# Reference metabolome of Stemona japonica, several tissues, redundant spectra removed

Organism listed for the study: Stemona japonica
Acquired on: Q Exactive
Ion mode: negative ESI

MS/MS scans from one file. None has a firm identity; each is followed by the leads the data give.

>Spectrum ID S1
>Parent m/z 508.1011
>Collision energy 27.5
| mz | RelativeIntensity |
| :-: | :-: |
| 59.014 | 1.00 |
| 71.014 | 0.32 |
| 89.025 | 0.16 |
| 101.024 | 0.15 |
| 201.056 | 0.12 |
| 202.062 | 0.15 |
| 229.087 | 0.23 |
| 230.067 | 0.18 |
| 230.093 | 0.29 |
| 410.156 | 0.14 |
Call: Low-mass fragments fit 101.024 C4H5O3-, 89.025 C3H5O3-, 71.014 C3H3O2-, 59.014 C2H3O2-. Possible markers: 89.025 (lactate).

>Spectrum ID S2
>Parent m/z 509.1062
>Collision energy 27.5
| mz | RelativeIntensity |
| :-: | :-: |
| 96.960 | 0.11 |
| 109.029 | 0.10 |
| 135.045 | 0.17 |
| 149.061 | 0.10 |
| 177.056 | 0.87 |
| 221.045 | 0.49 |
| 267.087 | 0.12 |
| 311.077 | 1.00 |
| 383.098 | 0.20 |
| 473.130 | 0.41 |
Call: Losses from the precursor: HCl to 473.130. Low-mass fragments fit 109.029 C6H5O2-.

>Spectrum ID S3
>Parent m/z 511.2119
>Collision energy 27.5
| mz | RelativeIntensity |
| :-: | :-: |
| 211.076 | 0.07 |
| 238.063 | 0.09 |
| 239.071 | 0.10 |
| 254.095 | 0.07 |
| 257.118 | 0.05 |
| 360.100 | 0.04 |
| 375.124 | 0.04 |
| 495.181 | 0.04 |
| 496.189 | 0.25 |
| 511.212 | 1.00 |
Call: Tentative composition C32H31O6-.
Annotated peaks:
- 211.076 = C14H11O2-
- 238.063 = C15H10O3-•
- 239.071 = C15H11O3-
- 254.095 = C16H14O3-•
- 257.118 = C16H17O3-
- 360.100 = C22H16O5-•
- 375.124 = C23H19O5- (loss of C9H12O)
- 495.181 = C31H27O6- (loss of CH4)
- 496.189 = C31H28O6-•
- 511.212 = C32H31O6- (precursor)

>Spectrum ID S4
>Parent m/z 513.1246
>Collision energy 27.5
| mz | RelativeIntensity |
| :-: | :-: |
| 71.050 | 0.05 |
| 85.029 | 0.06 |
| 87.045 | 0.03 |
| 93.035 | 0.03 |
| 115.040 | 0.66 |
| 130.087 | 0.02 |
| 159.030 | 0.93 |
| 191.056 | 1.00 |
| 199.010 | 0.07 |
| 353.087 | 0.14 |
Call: Ion C22H25O14-, likely [M-H]- of C22H26O14; structure open.
Annotated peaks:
- 71.050 = C4H7O-
- 85.029 = C4H5O2-
- 115.040 = C5H7O3-
- 159.030 = C6H7O5-
- 191.056 = C7H11O6-
- 199.010 = C4H7O9-
- 353.087 = C16H17O9- (loss of C6H8O5)

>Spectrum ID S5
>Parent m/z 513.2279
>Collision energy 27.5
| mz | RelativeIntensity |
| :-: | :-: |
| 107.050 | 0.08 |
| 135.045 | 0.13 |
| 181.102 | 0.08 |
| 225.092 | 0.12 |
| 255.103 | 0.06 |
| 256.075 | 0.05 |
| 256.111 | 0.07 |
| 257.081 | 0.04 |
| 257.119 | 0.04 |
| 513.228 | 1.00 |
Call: The ion at 256.111 would be the monomer if this is a proton-bound dimer. Low-mass fragments fit 107.050 C7H7O-.

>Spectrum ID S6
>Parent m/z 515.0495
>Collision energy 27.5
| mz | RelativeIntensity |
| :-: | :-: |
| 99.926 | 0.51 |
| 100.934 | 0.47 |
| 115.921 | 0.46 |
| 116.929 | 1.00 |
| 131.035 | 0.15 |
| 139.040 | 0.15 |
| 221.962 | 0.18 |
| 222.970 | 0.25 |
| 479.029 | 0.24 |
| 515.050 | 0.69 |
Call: Losses from the precursor: 2 H2O to 479.029. Low-mass fragments fit 139.040 C7H7O3-, 131.035 C5H7O4-.

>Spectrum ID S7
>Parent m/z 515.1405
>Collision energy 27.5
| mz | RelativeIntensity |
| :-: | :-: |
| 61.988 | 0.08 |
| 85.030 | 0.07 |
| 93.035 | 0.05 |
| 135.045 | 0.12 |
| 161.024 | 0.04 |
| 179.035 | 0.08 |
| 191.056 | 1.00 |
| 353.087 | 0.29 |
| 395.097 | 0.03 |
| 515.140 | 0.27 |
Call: Tentatively O=C(C=Cc1ccc(OC2OC(CO)C(O)C(O)C2O)c(O)c1)OC1CC(O)(C(=O)O)CC(O)C1O or a related isomer (C22H28O14, [M-H]-).
Annotated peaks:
- 85.030 = C4H5O2-
- 93.035 = C6H5O-
- 135.045 = C8H7O2-
- 161.024 = C9H5O3-
- 179.035 = C9H7O4-
- 191.056 = C7H11O6-
- 353.087 = C16H17O9- (loss of C6H10O5)
- 515.140 = C22H27O14- (precursor)
Ranked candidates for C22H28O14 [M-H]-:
- O=C(C=Cc1ccc(OC2OC(CO)C(O)C(O)C2O)c(O)c1)OC1CC(O)(C(=O)O)CC(O)C1O (34%)
- 4-O-(4-O-glucopyranosylcaffeoyl)quinic acid, O=C(C=Cc1ccc(OC2OC(CO)C(O)C(O)C2O)c(O)c1)OC1C(O)CC(O)(C(=O)O)CC1O (4%)
- none of these (62%)

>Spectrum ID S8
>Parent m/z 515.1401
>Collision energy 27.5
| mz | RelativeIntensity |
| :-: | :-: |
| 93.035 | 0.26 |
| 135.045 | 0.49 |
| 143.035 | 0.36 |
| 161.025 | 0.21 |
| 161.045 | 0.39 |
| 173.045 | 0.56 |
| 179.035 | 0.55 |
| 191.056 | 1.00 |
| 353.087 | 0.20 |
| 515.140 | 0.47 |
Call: Tentatively 4-O-(4-O-glucopyranosylcaffeoyl)quinic acid, O=C(C=Cc1ccc(OC2OC(CO)C(O)C(O)C2O)c(O)c1)OC1C(O)CC(O)(C(=O)O)CC1O or a related isomer (C22H28O14, [M-H]-).
Annotated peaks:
- 93.035 = C6H5O-
- 135.045 = C8H7O2-
- 143.035 = C6H7O4-
- 161.025 = C9H5O3-
- 161.045 = C6H9O5-
- 173.045 = C7H9O5-
- 179.035 = C9H7O4-
- 191.056 = C7H11O6-
- 353.087 = C16H17O9- (loss of C6H10O5)
- 515.140 = C22H27O14- (precursor)

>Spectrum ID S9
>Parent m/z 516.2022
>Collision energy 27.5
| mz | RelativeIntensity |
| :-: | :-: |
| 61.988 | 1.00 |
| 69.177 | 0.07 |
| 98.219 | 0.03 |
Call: Tentative composition C25H31ClN5O5-.

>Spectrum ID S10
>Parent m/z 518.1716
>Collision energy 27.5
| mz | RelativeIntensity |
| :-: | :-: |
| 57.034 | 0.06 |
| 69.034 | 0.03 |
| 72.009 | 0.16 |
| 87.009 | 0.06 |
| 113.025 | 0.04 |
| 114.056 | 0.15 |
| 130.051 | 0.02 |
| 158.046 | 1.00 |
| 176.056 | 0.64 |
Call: Low-mass fragments fit 114.056 C5H8NO2-, 87.009 C3H3O3-, 72.009 C2H2NO2-, 57.034 C3H5O-.

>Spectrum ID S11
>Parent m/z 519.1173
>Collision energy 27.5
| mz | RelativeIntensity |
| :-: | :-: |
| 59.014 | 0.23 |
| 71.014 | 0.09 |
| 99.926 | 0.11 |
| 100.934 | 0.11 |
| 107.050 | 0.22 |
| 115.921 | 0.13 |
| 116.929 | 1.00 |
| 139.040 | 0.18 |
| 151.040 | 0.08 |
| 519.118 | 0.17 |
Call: Low-mass fragments fit 139.040 C7H7O3-, 107.050 C7H7O-, 71.014 C3H3O2-, 59.014 C2H3O2-.

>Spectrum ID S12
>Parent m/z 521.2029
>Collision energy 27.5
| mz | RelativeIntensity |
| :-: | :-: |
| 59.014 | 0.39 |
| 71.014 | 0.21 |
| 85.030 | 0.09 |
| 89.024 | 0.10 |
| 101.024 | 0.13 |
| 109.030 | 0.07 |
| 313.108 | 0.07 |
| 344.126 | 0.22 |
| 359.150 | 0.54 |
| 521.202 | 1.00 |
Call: [M-H]- of C26H34O11; probably Isolariciresinol 9-O-glucoside, COc1cc(C2c3cc(O)c(OC)cc3CC(COC3OC(CO)C(O)C(O)C3O)C2CO)ccc1O or a near isomer. Likely class: Lignan glycosides.
Annotated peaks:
- 59.014 = C2H3O2-
- 71.014 = C3H3O2-
- 85.030 = C4H5O2-
- 89.024 = C3H5O3-
- 101.024 = C4H5O3-
- 109.030 = C6H5O2-
- 313.108 = C18H17O5-
- 344.126 = C19H20O6-•
- 359.150 = C20H23O6- (loss of C6H10O5)
- 521.202 = C26H33O11- (precursor)
Ranked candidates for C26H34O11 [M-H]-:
- Isolariciresinol 9-O-glucoside, COc1cc(C2c3cc(O)c(OC)cc3CC(COC3OC(CO)C(O)C(O)C3O)C2CO)ccc1O (9%)
- Isolariciresinol 9'-O-glucoside, COc1cc(C2c3cc(O)c(OC)cc3CC(CO)C2COC2OC(CO)C(O)C(O)C2O)ccc1O (6%)
- none of these (85%)

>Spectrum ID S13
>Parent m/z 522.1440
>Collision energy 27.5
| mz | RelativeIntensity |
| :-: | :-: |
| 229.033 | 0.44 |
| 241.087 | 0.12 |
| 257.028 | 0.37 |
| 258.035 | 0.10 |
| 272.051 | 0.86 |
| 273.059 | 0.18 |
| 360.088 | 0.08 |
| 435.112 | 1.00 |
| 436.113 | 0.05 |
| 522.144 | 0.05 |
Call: Formula candidates: C24H28NO10S- 0.56. Top candidate: [M-H]- of C24H29NO10S. Under C24H28NO10S-: main product ions: 435.112 C21H23O8S-, 360.088 C21H14NO5-, 273.059 C15H13O3S-, 257.028 C14H9O3S-, 241.087 C15H13O3-, 229.033 C13H9O2S-.

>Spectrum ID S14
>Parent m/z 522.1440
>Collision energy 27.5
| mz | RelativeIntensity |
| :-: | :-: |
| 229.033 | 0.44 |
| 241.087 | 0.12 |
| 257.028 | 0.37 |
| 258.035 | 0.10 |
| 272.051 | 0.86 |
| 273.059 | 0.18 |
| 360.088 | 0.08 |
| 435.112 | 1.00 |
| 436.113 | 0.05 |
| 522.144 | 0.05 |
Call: Formula candidates: C24H28NO10S- 0.56. Top candidate: [M-H]- of C24H29NO10S. Under C24H28NO10S-: main product ions: 435.112 C21H23O8S-, 360.088 C21H14NO5-, 273.059 C15H13O3S-, 257.028 C14H9O3S-, 241.087 C15H13O3-, 229.033 C13H9O2S-.

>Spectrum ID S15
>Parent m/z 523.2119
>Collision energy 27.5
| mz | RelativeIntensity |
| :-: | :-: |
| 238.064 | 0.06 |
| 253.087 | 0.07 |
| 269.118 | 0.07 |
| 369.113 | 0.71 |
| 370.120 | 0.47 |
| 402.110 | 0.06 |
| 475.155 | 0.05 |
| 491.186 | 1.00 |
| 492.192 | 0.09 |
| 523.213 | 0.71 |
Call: Losses from the precursor: CH4O to 491.186. Formula candidates: C25H35N2O8S- 0.19.

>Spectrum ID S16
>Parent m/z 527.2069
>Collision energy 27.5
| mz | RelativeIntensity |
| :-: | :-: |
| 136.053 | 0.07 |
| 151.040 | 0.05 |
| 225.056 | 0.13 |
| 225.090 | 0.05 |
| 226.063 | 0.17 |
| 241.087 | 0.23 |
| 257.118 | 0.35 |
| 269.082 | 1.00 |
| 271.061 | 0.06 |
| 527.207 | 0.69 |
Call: Tentative composition C32H31O7-.
Annotated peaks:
- 151.040 = C8H7O3-
- 225.056 = C14H9O3-
- 226.063 = C14H10O3-•
- 241.087 = C15H13O3-
- 257.118 = C16H17O3-
- 269.082 = C16H13O4-
- 271.061 = C15H11O5-
- 527.207 = C32H31O7- (precursor)

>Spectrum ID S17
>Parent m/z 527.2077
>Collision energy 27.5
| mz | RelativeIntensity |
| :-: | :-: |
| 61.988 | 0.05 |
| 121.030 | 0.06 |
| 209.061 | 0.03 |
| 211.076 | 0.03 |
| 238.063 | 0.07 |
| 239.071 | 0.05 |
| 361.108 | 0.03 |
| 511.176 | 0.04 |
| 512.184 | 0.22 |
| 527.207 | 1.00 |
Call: Tentative composition C32H31O7-.
Annotated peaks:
- 121.030 = C7H5O2-
- 209.061 = C14H9O2-
- 211.076 = C14H11O2-
- 238.063 = C15H10O3-•
- 239.071 = C15H11O3-
- 361.108 = C22H17O5- (loss of C10H14O2)
- 511.176 = C31H27O7- (loss of CH4)
- 512.184 = C31H28O7-•
- 527.207 = C32H31O7- (precursor)

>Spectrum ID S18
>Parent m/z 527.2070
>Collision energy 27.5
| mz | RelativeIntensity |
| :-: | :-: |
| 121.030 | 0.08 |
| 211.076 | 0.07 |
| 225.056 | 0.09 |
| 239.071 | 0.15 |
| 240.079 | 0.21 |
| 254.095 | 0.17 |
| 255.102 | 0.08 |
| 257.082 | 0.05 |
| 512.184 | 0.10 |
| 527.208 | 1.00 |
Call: Tentatively COc1cc(C=Cc2ccc(OC(c3cc(OC)cc(OC)c3)C(O)c3ccc(O)cc3)cc2)cc(OC)c1 or a related isomer (C32H32O7, [M-H]-).
Annotated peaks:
- 121.030 = C7H5O2-
- 211.076 = C14H11O2-
- 225.056 = C14H9O3-
- 239.071 = C15H11O3-
- 240.079 = C15H12O3-•
- 254.095 = C16H14O3-•
- 255.102 = C16H15O3-
- 257.082 = C15H13O4-
- 512.184 = C31H28O7-•
- 527.208 = C32H31O7- (precursor)

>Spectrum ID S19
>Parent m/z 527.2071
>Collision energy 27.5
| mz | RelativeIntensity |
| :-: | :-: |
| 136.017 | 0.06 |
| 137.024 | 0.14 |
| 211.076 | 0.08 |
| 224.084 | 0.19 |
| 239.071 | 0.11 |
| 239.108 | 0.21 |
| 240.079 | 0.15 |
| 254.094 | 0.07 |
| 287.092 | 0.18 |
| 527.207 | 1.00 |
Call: Ion C32H31O7-, likely [M-H]- of C32H32O7; structure open.
Annotated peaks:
- 136.017 = C7H4O3-•
- 137.024 = C7H5O3-
- 211.076 = C14H11O2-
- 224.084 = C15H12O2-•
- 239.071 = C15H11O3-
- 239.108 = C16H15O2-
- 240.079 = C15H12O3-•
- 254.094 = C16H14O3-•
- 287.092 = C16H15O5-
- 527.207 = C32H31O7- (precursor)

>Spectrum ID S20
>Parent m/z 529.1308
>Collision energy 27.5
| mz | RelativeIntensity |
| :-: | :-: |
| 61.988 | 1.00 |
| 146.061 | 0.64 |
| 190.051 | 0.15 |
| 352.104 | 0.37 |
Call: Formula candidates: C21H25N2O14- 0.89. Under C21H25N2O14-: fragment formulas: 352.104 C16H18NO8-, 190.051 C10H8NO3-, 146.061 C9H8NO-.

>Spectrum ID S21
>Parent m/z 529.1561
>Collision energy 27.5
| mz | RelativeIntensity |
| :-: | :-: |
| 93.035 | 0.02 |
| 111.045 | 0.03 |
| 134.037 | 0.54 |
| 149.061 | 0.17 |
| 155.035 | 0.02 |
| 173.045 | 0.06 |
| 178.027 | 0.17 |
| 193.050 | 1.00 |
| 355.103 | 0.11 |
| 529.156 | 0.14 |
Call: Tentatively COc1cc(C=CC(=O)OC2CC(O)(C(=O)O)CC(O)C2O)ccc1OC1OC(CO)C(O)C(O)C1O or a related isomer (C23H30O14, [M-H]-).
Annotated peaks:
- 134.037 = C8H6O2-•
- 149.061 = C9H9O2-
- 173.045 = C7H9O5-
- 178.027 = C9H6O4-•
- 193.050 = C10H9O4-
- 355.103 = C16H19O9- (loss of C7H10O5)
- 529.156 = C23H29O14- (precursor)
Ranked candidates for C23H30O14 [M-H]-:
- COc1cc(C=CC(=O)OC2CC(O)(C(=O)O)CC(O)C2O)ccc1OC1OC(CO)C(O)C(O)C1O (19%)
- COc1cc(C=CC(=O)OC2C(O)CC(O)(C(=O)O)CC2O)ccc1OC1OC(CO)C(O)C(O)C1O (in silico) (3%)
- none of these (78%)

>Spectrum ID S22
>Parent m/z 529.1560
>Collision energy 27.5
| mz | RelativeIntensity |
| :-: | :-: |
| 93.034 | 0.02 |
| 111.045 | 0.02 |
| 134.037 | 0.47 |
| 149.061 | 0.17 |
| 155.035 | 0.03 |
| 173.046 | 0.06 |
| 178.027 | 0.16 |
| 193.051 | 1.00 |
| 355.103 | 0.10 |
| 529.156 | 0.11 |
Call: Tentatively COc1cc(C=CC(=O)OC2CC(O)(C(=O)O)CC(O)C2O)ccc1OC1OC(CO)C(O)C(O)C1O or a related isomer (C23H30O14, [M-H]-).
Annotated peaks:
- 134.037 = C8H6O2-•
- 149.061 = C9H9O2-
- 173.046 = C7H9O5-
- 178.027 = C9H6O4-•
- 193.051 = C10H9O4-
- 355.103 = C16H19O9- (loss of C7H10O5)
- 529.156 = C23H29O14- (precursor)
Ranked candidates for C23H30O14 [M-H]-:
- COc1cc(C=CC(=O)OC2CC(O)(C(=O)O)CC(O)C2O)ccc1OC1OC(CO)C(O)C(O)C1O (19%)
- COc1cc(C=CC(=O)OC2C(O)CC(O)(C(=O)O)CC2O)ccc1OC1OC(CO)C(O)C(O)C1O (in silico) (3%)
- none of these (78%)

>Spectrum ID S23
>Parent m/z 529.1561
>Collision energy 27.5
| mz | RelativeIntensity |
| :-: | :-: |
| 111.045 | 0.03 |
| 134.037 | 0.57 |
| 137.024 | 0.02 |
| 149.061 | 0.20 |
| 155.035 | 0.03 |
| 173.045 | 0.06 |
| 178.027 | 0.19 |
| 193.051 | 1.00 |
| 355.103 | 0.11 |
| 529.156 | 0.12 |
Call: Tentatively COc1cc(C=CC(=O)OC2CC(O)(C(=O)O)CC(O)C2O)ccc1OC1OC(CO)C(O)C(O)C1O or a related isomer (C23H30O14, [M-H]-).
Annotated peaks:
- 134.037 = C8H6O2-•
- 149.061 = C9H9O2-
- 173.045 = C7H9O5-
- 178.027 = C9H6O4-•
- 193.051 = C10H9O4-
- 355.103 = C16H19O9- (loss of C7H10O5)
- 529.156 = C23H29O14- (precursor)
Ranked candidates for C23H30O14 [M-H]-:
- COc1cc(C=CC(=O)OC2CC(O)(C(=O)O)CC(O)C2O)ccc1OC1OC(CO)C(O)C(O)C1O (19%)
- COc1cc(C=CC(=O)OC2C(O)CC(O)(C(=O)O)CC2O)ccc1OC1OC(CO)C(O)C(O)C1O (in silico) (3%)
- none of these (78%)

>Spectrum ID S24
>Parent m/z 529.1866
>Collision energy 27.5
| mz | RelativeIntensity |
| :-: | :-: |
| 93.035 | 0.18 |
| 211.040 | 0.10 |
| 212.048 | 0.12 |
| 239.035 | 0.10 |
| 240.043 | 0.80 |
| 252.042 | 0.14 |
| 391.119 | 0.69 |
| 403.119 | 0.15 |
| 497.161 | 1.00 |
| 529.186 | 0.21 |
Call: Tentative composition C31H29O8-.
Annotated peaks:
- 93.035 = C6H5O-
- 211.040 = C13H7O3-
- 212.048 = C13H8O3-•
- 240.043 = C14H8O4-•
- 252.042 = C15H8O4-•
- 391.119 = C23H19O6- (loss of C8H10O2)
- 403.119 = C24H19O6- (loss of C7H10O2)
- 497.161 = C30H25O7- (loss of CH4O)
- 529.186 = C31H29O8- (precursor)

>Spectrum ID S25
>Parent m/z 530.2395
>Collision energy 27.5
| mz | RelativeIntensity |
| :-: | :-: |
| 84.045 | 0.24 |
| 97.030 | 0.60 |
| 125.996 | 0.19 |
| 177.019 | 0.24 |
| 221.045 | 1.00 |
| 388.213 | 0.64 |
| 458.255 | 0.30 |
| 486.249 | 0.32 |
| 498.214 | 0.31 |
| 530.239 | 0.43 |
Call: Tentative composition C28H36NO9-.
Annotated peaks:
- 84.045 = C4H6NO-
- 97.030 = C5H5O2-
- 177.019 = C9H5O4-
- 221.045 = C11H9O5-
- 388.213 = C22H30NO5- (loss of C6H6O4)
- 458.255 = C26H36NO6- (loss of C2O3)
- 486.249 = C27H36NO7- (loss of CO2)
- 498.214 = C27H32NO8- (loss of CH4O)
- 530.239 = C28H36NO9- (precursor)

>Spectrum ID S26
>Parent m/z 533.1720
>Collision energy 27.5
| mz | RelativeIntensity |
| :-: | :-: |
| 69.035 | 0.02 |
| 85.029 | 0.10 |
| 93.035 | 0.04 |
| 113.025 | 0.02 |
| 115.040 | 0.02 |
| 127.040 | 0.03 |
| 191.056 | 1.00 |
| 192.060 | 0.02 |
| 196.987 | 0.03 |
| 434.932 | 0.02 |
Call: Tentative composition C19H33O17-.
Annotated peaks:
- 85.029 = C4H5O2-
- 191.056 = C7H11O6-

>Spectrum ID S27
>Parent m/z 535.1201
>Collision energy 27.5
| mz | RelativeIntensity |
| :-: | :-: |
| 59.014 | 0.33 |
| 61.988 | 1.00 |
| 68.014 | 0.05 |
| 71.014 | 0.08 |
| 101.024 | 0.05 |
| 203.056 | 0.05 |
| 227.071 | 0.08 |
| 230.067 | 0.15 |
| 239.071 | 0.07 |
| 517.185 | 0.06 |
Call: Low-mass fragments fit 71.014 C3H3O2-, 68.014 C3H2NO-, 59.014 C2H3O2-. Formula candidates: C23H23N2O13- 0.44.

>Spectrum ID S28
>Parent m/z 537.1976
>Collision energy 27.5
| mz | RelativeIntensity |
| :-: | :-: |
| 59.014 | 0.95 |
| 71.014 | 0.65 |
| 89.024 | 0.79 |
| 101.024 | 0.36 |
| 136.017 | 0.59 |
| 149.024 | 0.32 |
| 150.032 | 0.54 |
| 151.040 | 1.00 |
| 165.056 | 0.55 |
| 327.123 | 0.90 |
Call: [M-H]- of C26H34O12; probably Tanegoside (Not validated), COc1cc(C2OCC(C(OC3OC(CO)C(O)C(O)C3O)c3ccc(O)c(OC)c3)C2CO)ccc1O or a near isomer.
Annotated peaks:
- 59.014 = C2H3O2-
- 71.014 = C3H3O2-
- 89.024 = C3H5O3-
- 101.024 = C4H5O3-
- 136.017 = C7H4O3-•
- 149.024 = C8H5O3-
- 150.032 = C8H6O3-•
- 151.040 = C8H7O3-
- 165.056 = C9H9O3-
- 327.123 = C19H19O5-
Ranked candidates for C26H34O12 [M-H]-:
- Tanegoside (Not validated), COc1cc(C2OCC(C(OC3OC(CO)C(O)C(O)C3O)c3ccc(O)c(OC)c3)C2CO)ccc1O (15%)
- COc1cc(C(O)C2COC(c3ccc(O)c(OC)c3)C2COC2OC(CO)C(O)C(O)C2O)ccc1O (4%)
- none of these (81%)

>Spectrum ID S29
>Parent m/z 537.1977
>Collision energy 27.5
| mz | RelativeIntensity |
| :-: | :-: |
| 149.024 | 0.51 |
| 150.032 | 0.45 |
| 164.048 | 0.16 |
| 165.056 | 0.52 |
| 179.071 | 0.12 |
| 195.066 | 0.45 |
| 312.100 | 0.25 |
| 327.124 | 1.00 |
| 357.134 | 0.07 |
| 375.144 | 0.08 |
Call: Ion C26H33O12-, likely [M-H]- of C26H34O12; structure open. Likely class: Lignan glycosides.
Annotated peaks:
- 149.024 = C8H5O3-
- 150.032 = C8H6O3-•
- 164.048 = C9H8O3-•
- 165.056 = C9H9O3-
- 179.071 = C10H11O3-
- 195.066 = C10H11O4-
- 312.100 = C18H16O5-•
- 327.124 = C19H19O5-
- 357.134 = C20H21O6- (loss of C6H12O6)
- 375.144 = C20H23O7- (loss of C6H10O5)
Ranked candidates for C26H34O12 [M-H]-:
- COc1cc(C(O)C2COC(c3ccc(OC4OC(CO)C(O)C(O)C4O)c(OC)c3)C2CO)ccc1O (8%)
- Olivil 4'-O-glucoside, COc1cc(C2OCC(O)(Cc3ccc(OC4OC(CO)C(O)C(O)C4O)c(OC)c3)C2CO)ccc1O (3%)
- none of these (89%)

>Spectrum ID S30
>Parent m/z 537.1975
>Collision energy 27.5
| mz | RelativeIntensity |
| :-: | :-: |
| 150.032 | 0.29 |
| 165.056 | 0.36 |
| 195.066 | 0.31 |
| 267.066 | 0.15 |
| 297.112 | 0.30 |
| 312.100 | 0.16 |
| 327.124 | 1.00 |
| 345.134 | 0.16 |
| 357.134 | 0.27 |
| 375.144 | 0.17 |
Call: Ion C26H33O12-, likely [M-H]- of C26H34O12; structure open. Likely class: Lignan glycosides.
Annotated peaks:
- 150.032 = C8H6O3-•
- 165.056 = C9H9O3-
- 195.066 = C10H11O4-
- 267.066 = C16H11O4-
- 297.112 = C18H17O4-
- 312.100 = C18H16O5-•
- 327.124 = C19H19O5-
- 345.134 = C19H21O6- (loss of C7H12O6)
- 357.134 = C20H21O6- (loss of C6H12O6)
- 375.144 = C20H23O7- (loss of C6H10O5)
Ranked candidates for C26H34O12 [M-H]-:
- COc1cc(C(O)C2COC(c3ccc(OC4OC(CO)C(O)C(O)C4O)c(OC)c3)C2CO)ccc1O (8%)
- Olivil 4'-O-glucoside, COc1cc(C2OCC(O)(Cc3ccc(OC4OC(CO)C(O)C(O)C4O)c(OC)c3)C2CO)ccc1O (3%)
- none of these (89%)

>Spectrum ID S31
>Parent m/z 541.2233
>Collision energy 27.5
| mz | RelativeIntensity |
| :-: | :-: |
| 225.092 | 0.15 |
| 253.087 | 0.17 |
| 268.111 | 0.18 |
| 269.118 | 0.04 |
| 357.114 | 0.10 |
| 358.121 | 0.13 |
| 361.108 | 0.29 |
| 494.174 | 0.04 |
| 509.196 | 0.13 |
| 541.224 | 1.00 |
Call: Tentative composition C33H33O7-.
Annotated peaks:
- 225.092 = C15H13O2-
- 253.087 = C16H13O3-
- 268.111 = C17H16O3-•
- 269.118 = C17H17O3-
- 357.114 = C23H17O4- (loss of C10H16O3)
- 358.121 = C23H18O4-•
- 361.108 = C22H17O5- (loss of C11H16O2)
- 494.174 = C31H26O6-•
- 509.196 = C32H29O6- (loss of CH4O)
- 541.224 = C33H33O7- (precursor)

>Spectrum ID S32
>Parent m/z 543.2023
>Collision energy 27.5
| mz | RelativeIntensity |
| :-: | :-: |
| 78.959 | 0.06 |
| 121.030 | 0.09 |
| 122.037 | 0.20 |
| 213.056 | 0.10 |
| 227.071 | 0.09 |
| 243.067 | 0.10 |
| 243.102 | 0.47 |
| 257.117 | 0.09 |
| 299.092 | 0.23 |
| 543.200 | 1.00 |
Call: Tentative composition C32H31O8-.
Annotated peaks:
- 121.030 = C7H5O2-
- 122.037 = C7H6O2-•
- 213.056 = C13H9O3-
- 227.071 = C14H11O3-
- 243.067 = C14H11O4-
- 243.102 = C15H15O3-
- 299.092 = C17H15O5-
- 543.200 = C32H31O8- (precursor)

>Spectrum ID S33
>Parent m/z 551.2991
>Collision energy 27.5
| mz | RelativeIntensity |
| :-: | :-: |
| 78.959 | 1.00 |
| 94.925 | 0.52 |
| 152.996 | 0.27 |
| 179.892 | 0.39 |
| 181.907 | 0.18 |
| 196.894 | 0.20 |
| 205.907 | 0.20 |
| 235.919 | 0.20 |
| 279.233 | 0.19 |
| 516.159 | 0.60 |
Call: Tentative composition C26H48O10P-. Some main peaks are unassigned, so the spectrum may be mixed.

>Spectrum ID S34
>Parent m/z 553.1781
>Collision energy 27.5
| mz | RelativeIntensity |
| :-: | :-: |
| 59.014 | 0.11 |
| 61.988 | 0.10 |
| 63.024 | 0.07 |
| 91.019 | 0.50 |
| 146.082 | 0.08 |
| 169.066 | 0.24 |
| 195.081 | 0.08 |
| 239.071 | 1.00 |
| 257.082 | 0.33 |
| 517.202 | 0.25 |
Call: Losses from the precursor: HCl to 517.202. Low-mass fragments fit 146.082 C6H12NO3-, 63.024 C5H3-, 59.014 C2H3O2-.
